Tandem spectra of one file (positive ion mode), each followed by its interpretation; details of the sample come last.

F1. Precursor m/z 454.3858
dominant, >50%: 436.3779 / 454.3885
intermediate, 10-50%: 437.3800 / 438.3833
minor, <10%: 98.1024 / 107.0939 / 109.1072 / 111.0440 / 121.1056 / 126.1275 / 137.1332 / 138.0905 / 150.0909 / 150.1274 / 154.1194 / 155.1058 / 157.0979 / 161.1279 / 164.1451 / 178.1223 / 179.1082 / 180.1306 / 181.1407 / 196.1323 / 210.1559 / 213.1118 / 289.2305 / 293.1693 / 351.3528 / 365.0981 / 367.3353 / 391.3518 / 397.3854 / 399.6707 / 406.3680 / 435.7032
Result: Best ion formula, uncertain: C27H52NO4+. This scan alone may not settle the call. Estimated probability 0.69. RT = 519 s.
Fragment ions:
454.3885 = C27H52NO4+ (precursor)
436.3779 = C27H50NO3+ (loss of H2O)
406.3680 = C26H48NO2+ (loss of CH4O2)
391.3518 = C26H47O2+ (loss of CH5NO2)
213.1118 = C11H17O4+
196.1323 = C11H18NO2+
178.1223 = C11H16NO+
155.1058 = C9H15O2+
150.1274 = C10H16N+
150.0909 = C9H12NO+
138.0905 = C8H12NO+
137.1332 = C10H17+
126.1275 = C8H16N+
111.0440 = C6H7O2+

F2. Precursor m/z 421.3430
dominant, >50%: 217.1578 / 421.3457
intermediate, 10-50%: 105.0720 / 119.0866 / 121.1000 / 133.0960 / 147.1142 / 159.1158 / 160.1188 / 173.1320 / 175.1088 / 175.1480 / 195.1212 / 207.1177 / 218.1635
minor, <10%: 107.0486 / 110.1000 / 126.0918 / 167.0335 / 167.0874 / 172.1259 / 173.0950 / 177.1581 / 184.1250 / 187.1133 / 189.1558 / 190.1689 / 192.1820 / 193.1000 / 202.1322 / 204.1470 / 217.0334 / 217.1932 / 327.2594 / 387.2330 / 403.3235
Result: Best ion formula, uncertain: C30H45O+. This scan alone may not settle the call. Estimated probability 0.74. RT = 525 s.
Fragment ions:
421.3457 = C30H45O+ (precursor)
217.1932 = C16H25+
217.1578 = C15H21O+
207.1177 = C16H15+
193.1000 = C15H13+
175.1480 = C13H19+
175.1088 = C12H15O+
173.1320 = C13H17+
173.0950 = C12H13O+
159.1158 = C12H15+
147.1142 = C11H15+
121.1000 = C9H13+
119.0866 = C9H11+
107.0486 = C7H7O+

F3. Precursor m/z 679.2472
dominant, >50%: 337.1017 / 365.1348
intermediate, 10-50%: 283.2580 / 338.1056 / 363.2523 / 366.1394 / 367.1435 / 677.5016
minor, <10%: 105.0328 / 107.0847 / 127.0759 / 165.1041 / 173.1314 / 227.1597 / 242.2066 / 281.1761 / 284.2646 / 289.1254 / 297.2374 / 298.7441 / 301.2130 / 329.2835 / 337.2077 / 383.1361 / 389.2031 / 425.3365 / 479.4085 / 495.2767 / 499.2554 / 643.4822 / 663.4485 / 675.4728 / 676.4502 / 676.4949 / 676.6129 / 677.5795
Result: Best ion formula, uncertain: C35H35N8O5S+. Estimated probability 0.58. RT = 527 s.
Candidates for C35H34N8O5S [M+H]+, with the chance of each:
[C-]#[N+]C(=Cc1cc2c(s1)-c1ccc(N(C)CCOC(=O)NCc3ccc(COc4nc(N)nc5nc[nH]c45)cc3)cc1C2(C)C)C(=O)OC 0.21
COC(=O)C(C#N)=Cc1cc2c(s1)-c1ccc(N(C)CCOC(=O)NCc3ccc(COc4nc(N)nc5nc[nH]c45)cc3)cc1C2(C)C 0.07
something else 0.72
Fragment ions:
227.1597 = C9H19N6O+
173.1314 = C13H17+
165.1041 = C6H17N2OS+
127.0759 = C7H11O2+
107.0847 = C8H11+
105.0328 = C7H5O+

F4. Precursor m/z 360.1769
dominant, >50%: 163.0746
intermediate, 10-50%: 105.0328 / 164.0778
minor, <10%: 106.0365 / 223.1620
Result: [M+NH4]+ of C20H22O5; probably Di(propylene glycol) dibenzoate, CC(COCC(C)OC(=O)c1ccccc1)OC(=O)c1ccccc1 or a near isomer. Class: Benzene and substituted derivatives. Estimated probability 0.83. RT = 528 s.
Candidates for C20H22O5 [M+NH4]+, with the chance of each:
Di(propylene glycol) dibenzoate, CC(COCC(C)OC(=O)c1ccccc1)OC(=O)c1ccccc1 0.34
2-(2-benzoyloxypropoxy)propyl benzoate, CC(COC(=O)c1ccccc1)OCC(C)OC(=O)c1ccccc1 0.14
2-(1-benzoyloxypropan-2-yloxy)propyl benzoate, CC(COC(=O)c1ccccc1)OC(C)COC(=O)c1ccccc1 0.06
3-(3-benzoyloxypropoxy)propyl benzoate, O=C(OCCCOCCCOC(=O)c1ccccc1)c1ccccc1 0.04
something else 0.42
Fragment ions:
163.0746 = C10H11O2+ (loss of C10H15NO3)
105.0328 = C7H5O+

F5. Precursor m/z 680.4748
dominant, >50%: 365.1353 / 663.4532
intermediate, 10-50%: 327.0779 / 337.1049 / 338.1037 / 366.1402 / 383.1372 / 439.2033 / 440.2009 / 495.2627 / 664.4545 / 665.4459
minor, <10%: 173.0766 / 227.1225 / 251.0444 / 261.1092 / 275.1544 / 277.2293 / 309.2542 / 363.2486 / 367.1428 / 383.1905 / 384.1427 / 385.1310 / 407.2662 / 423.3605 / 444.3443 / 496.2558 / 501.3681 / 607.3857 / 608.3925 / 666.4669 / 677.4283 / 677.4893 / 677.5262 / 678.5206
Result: Best ion formula, uncertain: C42H67NO4P+. This scan alone may not settle the call. Estimated probability 0.57. RT = 531 s.
Fragment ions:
666.4669 = C41H65NO4P+ (loss of CH2)
663.4532 = C42H64O4P+ (loss of NH3)
607.3857 = C38H56O4P+ (loss of C4H11N)
496.2558 = C29H39NO4P+ (loss of C13H28)
495.2627 = C30H40O4P+ (loss of C12H27N)
440.2009 = C25H31NO4P+
439.2033 = C26H32O4P+
407.2662 = C24H40O3P+
383.1372 = C22H24O4P+
251.0444 = C12H12O4P+

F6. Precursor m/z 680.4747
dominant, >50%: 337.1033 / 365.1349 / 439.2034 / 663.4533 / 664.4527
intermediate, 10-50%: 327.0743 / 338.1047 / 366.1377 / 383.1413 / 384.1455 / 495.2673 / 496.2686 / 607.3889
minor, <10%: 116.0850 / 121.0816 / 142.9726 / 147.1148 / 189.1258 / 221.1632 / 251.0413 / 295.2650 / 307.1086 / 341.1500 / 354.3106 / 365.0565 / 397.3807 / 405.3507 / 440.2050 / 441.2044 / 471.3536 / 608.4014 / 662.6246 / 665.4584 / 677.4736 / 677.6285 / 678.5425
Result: Best ion formula, uncertain: C42H67NO4P+. This scan alone may not settle the call. Estimated probability 0.61. RT = 532 s.
Fragment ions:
664.4527 = C41H63NO4P+ (loss of CH4)
663.4533 = C42H64O4P+ (loss of NH3)
607.3889 = C38H56O4P+ (loss of C4H11N)
495.2673 = C30H40O4P+ (loss of C12H27N)
471.3536 = C27H52O4P+
439.2034 = C26H32O4P+
397.3807 = C29H49+
383.1413 = C22H24O4P+
327.0743 = C18H16O4P+
189.1258 = C13H17O+
147.1148 = C11H15+

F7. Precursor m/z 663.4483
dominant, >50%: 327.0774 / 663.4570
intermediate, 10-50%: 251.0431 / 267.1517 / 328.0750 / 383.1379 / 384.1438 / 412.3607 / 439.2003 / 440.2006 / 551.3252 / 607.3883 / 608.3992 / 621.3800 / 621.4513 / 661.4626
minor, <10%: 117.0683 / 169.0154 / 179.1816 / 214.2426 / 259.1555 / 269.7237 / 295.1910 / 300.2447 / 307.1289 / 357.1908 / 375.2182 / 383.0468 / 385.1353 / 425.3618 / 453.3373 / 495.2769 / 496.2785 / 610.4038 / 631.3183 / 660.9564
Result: Best ion formula, uncertain: C42H64O4P+. RT = 533 s

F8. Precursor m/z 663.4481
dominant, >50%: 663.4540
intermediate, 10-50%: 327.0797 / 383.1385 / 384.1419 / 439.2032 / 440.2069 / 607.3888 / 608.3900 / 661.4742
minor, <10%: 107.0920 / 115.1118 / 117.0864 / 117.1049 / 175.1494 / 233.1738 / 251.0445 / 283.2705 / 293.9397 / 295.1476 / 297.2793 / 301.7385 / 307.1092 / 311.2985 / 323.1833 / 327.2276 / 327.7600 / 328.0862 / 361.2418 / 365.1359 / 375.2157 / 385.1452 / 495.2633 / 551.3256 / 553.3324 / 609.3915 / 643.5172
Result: [M+H]+ of C42H63O4P, probably Tris(2,4-di-tert-butylphenyl)phosphate, CC(C)(C)c1ccc(OP(=O)(Oc2ccc(C(C)(C)C)cc2C(C)(C)C)Oc2ccc(C(C)(C)C)cc2C(C)(C)C)c(C(C)(C)C)c1. Class: Organic phosphoric acids and derivatives. Estimated probability 0.70. RT = 535 s.
Candidates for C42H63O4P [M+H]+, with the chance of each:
Tris(2,4-di-tert-butylphenyl)phosphate, CC(C)(C)c1ccc(OP(=O)(Oc2ccc(C(C)(C)C)cc2C(C)(C)C)Oc2ccc(C(C)(C)C)cc2C(C)(C)C)c(C(C)(C)C)c1 0.70
something else 0.30
Fragment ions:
663.4540 = C42H64O4P+ (precursor)
607.3888 = C38H56O4P+ (loss of C4H8)
551.3256 = C34H48O4P+ (loss of C8H16)
495.2633 = C30H40O4P+ (loss of C12H24)
439.2032 = C26H32O4P+
383.1385 = C22H24O4P+
251.0445 = C12H12O4P+
115.1118 = C7H15O+

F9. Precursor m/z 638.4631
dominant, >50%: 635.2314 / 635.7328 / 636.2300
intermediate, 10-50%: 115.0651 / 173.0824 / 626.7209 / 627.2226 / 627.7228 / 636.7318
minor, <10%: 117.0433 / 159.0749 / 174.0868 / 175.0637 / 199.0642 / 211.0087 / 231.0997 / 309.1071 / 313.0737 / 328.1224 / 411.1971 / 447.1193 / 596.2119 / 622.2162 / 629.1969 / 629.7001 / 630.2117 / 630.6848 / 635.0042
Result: Best ion formula, uncertain: C34H65NNaO8+. This ion alone may not settle the call. Some main peaks are unassigned, so the spectrum may be mixed. RT = 546 s

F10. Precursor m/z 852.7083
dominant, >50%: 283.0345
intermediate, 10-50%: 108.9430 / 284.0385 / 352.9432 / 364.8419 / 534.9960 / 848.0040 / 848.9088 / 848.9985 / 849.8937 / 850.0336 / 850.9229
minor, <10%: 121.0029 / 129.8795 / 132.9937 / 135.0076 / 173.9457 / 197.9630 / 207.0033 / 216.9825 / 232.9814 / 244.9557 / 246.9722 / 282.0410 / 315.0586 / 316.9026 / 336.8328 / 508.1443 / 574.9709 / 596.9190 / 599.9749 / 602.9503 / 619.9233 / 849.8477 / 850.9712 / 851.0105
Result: Best ion formula, uncertain: C54H94NO6+. This scan alone may not settle the call. RT = 548 s

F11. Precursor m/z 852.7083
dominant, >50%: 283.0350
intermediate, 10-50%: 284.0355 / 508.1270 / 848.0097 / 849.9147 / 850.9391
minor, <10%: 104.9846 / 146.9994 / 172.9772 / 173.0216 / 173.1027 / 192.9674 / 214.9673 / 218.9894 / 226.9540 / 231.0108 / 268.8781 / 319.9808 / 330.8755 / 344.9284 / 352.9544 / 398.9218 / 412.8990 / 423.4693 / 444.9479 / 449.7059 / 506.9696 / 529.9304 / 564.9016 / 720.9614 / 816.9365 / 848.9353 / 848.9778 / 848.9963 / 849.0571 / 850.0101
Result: Best ion formula, uncertain: C54H94NO6+. This scan alone may not settle the call. RT = 549 s

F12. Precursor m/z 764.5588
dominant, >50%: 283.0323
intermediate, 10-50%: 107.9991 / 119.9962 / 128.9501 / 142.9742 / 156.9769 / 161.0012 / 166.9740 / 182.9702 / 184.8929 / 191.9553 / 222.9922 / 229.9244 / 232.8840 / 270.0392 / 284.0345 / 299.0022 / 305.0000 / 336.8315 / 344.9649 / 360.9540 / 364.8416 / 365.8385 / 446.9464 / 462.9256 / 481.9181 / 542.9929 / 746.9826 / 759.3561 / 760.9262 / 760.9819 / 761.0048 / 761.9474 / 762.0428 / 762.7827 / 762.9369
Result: Best ion formula, uncertain: C42H79NNaO9+. This ion alone may not settle the call. RT = 553 s

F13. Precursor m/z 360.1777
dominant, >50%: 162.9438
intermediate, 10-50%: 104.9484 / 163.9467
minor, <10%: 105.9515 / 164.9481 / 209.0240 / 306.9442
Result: Best ion formula, uncertain: C20H26NO5+. This scan alone may not settle the call. Some main peaks are unassigned, so the spectrum may be mixed. RT = 555 s

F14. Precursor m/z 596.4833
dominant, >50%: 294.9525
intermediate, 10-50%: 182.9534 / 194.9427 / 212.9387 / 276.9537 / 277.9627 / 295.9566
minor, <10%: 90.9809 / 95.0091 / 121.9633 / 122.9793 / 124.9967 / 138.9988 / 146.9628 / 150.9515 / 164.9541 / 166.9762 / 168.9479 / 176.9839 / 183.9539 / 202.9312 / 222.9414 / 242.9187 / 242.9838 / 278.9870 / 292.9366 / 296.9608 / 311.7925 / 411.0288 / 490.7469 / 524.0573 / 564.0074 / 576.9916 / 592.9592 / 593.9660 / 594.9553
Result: Best ion formula, uncertain: C35H66NO6+. This scan alone may not settle the call. Some main peaks are unassigned, so the spectrum may be mixed. RT = 559 s

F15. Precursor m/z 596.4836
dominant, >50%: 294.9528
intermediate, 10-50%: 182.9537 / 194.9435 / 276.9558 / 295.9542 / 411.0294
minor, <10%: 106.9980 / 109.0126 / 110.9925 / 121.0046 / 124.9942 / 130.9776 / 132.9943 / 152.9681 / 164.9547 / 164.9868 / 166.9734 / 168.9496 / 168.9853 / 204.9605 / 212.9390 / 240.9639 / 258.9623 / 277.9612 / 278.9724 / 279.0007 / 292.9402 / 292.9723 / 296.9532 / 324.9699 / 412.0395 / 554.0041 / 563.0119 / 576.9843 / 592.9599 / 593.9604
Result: Best ion formula, uncertain: C35H66NO6+. This scan alone may not settle the call. Some main peaks are unassigned, so the spectrum may be mixed. RT = 560 s

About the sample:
Sample origin: Homo sapiens
MS platform: maXis
Preparation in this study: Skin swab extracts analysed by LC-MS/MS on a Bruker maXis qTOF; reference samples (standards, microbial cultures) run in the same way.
Material: skin swab
Study: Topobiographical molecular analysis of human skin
